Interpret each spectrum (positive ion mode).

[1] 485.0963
dominant [> 70 %]: 153.0180 [C7H5O4+]. minor [10–30 %]: 171.0278 [C7H7O5+], 277.0350 [C13H9O7+], 297.0588 [C13H13O8+ (C7H8O6 lost)]. trace [≤ 10 %]: 127.0387 [C6H7O3+], 154.0234, 298.0679, 315.0639, 327.0784, 441.1029.
Call: Likely O=C(OCC1OC(OC(=O)c2cc(O)c(O)c(O)c2)C(O)C(O)C1O)c1cc(O)c(O)c(O)c1 or a close isomer (C20H20O14, [M+H]+). Confidence 0.81. It comes off at 152 s.

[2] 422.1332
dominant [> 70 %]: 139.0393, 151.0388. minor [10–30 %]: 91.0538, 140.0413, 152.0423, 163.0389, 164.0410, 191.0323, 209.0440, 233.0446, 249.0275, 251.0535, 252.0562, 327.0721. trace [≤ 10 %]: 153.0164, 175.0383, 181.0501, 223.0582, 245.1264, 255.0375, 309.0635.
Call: Candidate ion formulas, none certain: C22H20N3O6+ (score 0.15, explains 96%). By mass alone: 139.0393 C7H7O3+, 91.0538 C7H7+. Commonly read as 91.0538 (benzyl or tropylium), though other structures fit. It comes off at 177 s.

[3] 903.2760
dominant [> 70 %]: 287.0551 [C15H11O6+]. minor [10–30 %]: 147.0429 [C9H7O2+], 153.0164, 288.0554. trace [≤ 10 %]: 111.0428 [C6H7O2+], 127.0399, 129.0527, 147.0661, 209.0837, 237.0743 [C12H13O5+], 239.0927, 441.0766, 483.2257.
Call: Likely formula C39H50O24 ([M+H]+, ion C39H51O24+). Confidence 0.98. It comes off at 250 s.
Candidates for C39H50O24 [M+H]+, with the chance of each: CC1OC(OCC2OC(Oc3c(-c4ccc(O)cc4)oc4cc(OC5OC(CO)C(O)C(O)C5OC5OC(C)C(O)C(O)C5O)cc(O)c4c3=O)C(O)C(O)C2O)C(O)C(O)C1O, p=0.06; CC1OC(OCC2OC(Oc3c(-c4ccc(O)cc4)oc4cc(O)cc(O)c4c3=O)C(OC3OC(C)C(O)C(OC4OC(CO)C(O)C(O)C4O)C3O)C(O)C2O)C(O)C(O)C1O, p=0.04; CC1OC(OCC2OC(OC3C(O)C(C)OC(OC4C(Oc5c(-c6ccc(O)cc6)oc6cc(O)cc(O)c6c5=O)OC(CO)C(O)C4O)C3O)C(O)C(O)C2O)C(O)C(O)C1O, p=0.03; not listed, p=0.87

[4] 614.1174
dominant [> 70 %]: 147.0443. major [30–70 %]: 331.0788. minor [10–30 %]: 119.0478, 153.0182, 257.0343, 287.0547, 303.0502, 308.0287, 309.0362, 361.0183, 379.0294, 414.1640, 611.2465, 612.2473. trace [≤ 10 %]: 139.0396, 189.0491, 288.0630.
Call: Candidate ion formulas, none certain: C25H28NO15S+ (score 0.22, explains 84%). It comes off at 278 s.

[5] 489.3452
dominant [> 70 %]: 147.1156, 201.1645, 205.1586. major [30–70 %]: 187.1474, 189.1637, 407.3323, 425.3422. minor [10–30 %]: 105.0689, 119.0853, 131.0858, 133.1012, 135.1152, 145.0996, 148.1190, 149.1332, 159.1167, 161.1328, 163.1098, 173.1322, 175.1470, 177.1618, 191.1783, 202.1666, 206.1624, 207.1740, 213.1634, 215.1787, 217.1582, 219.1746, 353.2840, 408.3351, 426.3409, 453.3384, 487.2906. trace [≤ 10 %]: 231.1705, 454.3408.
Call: Candidate ion formulas, none certain: C26H49O8+ (score 0.11, explains 91%). By mass alone: 173.1322 C13H17+, 161.1328 C12H17+, 159.1167 C12H15+, 149.1332 C11H17+, 133.1012 C10H13+, 131.0858 C10H11+, 119.0853 C9H11+. It comes off at 303 s.

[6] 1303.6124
dominant [> 70 %]: 131.0486 [C9H7O+], 419.3303 [C30H43O+]. major [30–70 %]: 163.0602 [C6H11O5+], 401.3197 [C30H41+], 437.3446 [C23H49O7+], 537.3706, 639.1725. minor [10–30 %]: 129.0537 [C6H9O3+], 133.0488 [C5H9O4+], 147.0650 [C6H11O4+], 183.1176 [C14H15+], 189.1625 [C14H21+], 191.1782 [C14H23+], 201.1246, 211.1459 [C16H19+], 229.1579 [C16H21O+], 343.0622, 389.3223 [C22H45O5+], 402.3224, 407.3323, 420.3358, 421.3411, 438.3427, 461.3363, 479.3497 [C32H47O3+], 538.3785, 555.3835, 1301.5880. trace [≤ 10 %]: 145.0476, 197.1317 [C15H17+], 279.1011 [C18H15O3+], 309.0839, 309.1199, 339.0987 [C23H15O3+], 480.3535, 609.3877.
Call: Best ion formula, uncertain: C66H95O26+. This ion alone may not settle the call. Confidence 0.76. It comes off at 373 s.

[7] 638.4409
dominant [> 70 %]: 184.0726 [C5H15NO4P+]. minor [10–30 %]: 638.4406 [C32H65NO9P+ (precursor)]. trace [≤ 10 %]: 125.0007, 185.0781.
Call: Tentatively the lipid PC O-24:1;O2 (C32H64NO9P, [M+H]+). Confidence 0.73. It comes off at 456 s.

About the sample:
Source given for the study: food metagenome
Mass spectrometer: maXis
Extract: ethanol
Method: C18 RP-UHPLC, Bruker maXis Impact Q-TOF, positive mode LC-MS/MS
Material: food and beverage
Project: Global Foodomics dataset 3500
